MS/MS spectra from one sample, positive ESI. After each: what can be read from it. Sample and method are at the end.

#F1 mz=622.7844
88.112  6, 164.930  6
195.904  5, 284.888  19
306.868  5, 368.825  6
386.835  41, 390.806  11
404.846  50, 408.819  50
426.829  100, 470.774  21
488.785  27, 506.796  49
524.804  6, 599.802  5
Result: Reads as inorganic or metal-containing ion. Estimated probability 0.80.

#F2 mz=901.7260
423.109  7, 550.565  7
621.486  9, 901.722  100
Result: The ion is C57H98NaO6+. This ion alone may not settle the call.

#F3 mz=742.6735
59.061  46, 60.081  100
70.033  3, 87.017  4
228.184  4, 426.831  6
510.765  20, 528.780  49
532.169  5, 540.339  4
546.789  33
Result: By mass alone: 60.081 C3H10N+, 59.061 C2H7N2+.

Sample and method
Source: Homo sapiens
Instrument: Thermo Q Exactive Orbitrap
Strain: 22Rv1
Genotype: THEM6 knockout 1 (CRISPR)
Extract: butanol-methanol 1:1
Material: prostate cancer cells
Sample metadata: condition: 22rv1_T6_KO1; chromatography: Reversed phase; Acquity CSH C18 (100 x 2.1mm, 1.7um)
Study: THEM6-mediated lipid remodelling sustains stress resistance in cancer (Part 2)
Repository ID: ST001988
